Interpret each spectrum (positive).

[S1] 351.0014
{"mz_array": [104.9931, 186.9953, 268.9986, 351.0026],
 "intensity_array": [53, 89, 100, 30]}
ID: Likely salt cluster ion: C8H12O8Na5+. (p = 0.88). tR 0.4 min.

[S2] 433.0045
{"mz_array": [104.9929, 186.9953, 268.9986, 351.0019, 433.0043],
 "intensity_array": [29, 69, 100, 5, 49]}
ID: Likely salt cluster ion: C10H15O10Na6+. (p = 0.83). tR 0.4 min.

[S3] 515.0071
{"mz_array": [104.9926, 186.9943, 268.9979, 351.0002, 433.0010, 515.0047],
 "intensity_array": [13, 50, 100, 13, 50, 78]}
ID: Likely salt cluster ion: C12H18O12Na7+. (p = 0.92). tR 0.4 min.

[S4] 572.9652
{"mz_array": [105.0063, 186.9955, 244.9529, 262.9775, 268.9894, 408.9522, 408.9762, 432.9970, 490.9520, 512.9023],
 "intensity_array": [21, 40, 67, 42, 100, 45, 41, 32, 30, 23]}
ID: Reads as inorganic or metal-containing ion. A better scan would help confirm this. (p = 0.78). tR 0.4 min.

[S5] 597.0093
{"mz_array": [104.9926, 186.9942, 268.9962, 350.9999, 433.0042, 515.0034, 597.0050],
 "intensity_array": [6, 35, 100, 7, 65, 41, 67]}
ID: Likely salt cluster ion: C14H21O14Na8+. (p = 0.87). tR 0.4 min.

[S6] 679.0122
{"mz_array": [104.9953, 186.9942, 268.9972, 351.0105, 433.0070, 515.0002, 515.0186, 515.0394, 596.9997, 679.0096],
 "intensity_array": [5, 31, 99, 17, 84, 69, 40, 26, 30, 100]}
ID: Likely salt cluster ion: C16H24O16Na9+. (p = 0.87). tR 0.4 min.

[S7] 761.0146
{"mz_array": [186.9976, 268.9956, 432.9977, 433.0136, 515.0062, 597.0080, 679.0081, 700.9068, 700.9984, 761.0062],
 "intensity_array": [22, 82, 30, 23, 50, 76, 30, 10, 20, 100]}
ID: Likely salt cluster ion: C18H27O18Na10+. (p = 0.86). tR 0.4 min.

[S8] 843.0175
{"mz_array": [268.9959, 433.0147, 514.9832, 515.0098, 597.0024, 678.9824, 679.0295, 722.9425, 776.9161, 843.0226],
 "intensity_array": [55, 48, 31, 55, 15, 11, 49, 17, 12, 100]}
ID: Likely salt cluster ion: C20H30O20Na11+. A better scan would help confirm this. (p = 0.86). tR 0.4 min.

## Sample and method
Study organism: Homo sapiens
Study design: Obese subfertile women underwent a very low energy diet with liquid meal replacement or standard dietary counseling and education. Plasma was profiled before and after the intervention to assess metabolic effects of weight reduction.
Dataset: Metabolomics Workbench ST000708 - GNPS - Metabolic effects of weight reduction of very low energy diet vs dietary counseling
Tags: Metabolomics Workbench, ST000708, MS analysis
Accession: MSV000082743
